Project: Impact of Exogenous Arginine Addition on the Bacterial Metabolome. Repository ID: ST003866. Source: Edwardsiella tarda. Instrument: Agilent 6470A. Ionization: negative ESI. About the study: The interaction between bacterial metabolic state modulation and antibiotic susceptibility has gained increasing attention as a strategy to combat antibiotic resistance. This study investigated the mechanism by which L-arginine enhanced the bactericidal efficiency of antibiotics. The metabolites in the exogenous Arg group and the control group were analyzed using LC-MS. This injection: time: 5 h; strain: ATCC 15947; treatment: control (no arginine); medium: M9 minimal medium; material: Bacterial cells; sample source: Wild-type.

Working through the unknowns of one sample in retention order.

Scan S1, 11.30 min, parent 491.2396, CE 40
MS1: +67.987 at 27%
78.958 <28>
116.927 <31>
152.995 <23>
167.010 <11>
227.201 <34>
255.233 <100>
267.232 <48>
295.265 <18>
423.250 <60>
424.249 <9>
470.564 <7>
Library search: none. Formula candidates: C23H40O9P- (score 0.76, explains 81%). Top candidate: [M-H]- of C23H41O9P. If C23H40O9P-: main product ions: 295.265 C19H35O2-, 267.232 C17H31O2-, 255.233 C16H31O2-, 227.201 C14H27O2-, 167.010 C4H8O5P-, 152.995 C3H6O5P-, 78.958 O3P-.

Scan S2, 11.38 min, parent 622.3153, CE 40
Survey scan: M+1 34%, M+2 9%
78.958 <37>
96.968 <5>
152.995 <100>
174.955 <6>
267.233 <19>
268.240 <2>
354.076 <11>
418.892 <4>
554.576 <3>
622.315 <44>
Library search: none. Formula candidates: C32H49NO9P- (score 0.48, explains 80%).

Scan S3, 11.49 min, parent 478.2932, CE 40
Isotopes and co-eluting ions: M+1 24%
78.958 <47> "O3P-"
133.923 <11>
152.995 <13> "C3H6O5P-"
164.929 <11>
174.955 <11>
224.852 <14>
224.874 <15>
253.217 <56> "C16H29O2-"
267.234 <100> "C17H31O2-"
277.245 <14>
278.914 <13>
281.248 <74> "C18H33O2-"
354.393 <11>
478.292 <44> "C23H45NO7P- (precursor)"
Ion C23H45NO7P-, likely [M-H]- of C23H46NO7P; structure open.

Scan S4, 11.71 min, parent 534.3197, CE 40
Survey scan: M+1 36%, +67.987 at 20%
60.965 <3>
68.066 <3>
78.958 <28> "O3P-"
142.178 <6>
146.961 <6>
152.995 <8> "C3H6O5P-"
174.955 <8>
200.881 <6>
220.199 <23>
267.233 <9> "C17H31O2-"
268.237 <5>
269.241 <5>
295.264 <100> "C19H35O2-"
330.838 <7>
398.833 <6>
519.848 <5>
534.321 <33> "C26H49NO8P- (precursor)"
Best ion formula, uncertain: C26H49NO8P-.
Possible structures for C26H50NO8P [M-H]- (probability): CCCCCCCCCC=CCCCCCCCC(=O)OCC(O)COP(=O)(O)OCCNC(C)=O: 0.26; CCCCCCCCCC=CCCCCCCCC(=O)NCCOP(=O)(O)OCC(O)COC(C)=O: 0.05; none of these: 0.69

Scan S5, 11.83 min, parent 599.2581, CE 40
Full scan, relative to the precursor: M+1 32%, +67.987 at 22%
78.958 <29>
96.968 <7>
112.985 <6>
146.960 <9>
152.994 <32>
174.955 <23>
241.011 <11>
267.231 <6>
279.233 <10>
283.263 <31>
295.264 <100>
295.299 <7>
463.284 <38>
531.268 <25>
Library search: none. Formula candidates: C24H44N2O13P- (score 0.08, explains 96%).

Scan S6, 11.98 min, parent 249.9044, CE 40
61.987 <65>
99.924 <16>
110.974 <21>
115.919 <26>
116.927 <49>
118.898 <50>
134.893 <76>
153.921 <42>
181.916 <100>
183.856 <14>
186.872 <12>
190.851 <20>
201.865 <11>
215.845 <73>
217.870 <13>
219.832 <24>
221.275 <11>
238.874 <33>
Reads as inorganic or metal-containing ion. The spectrum may be mixed.
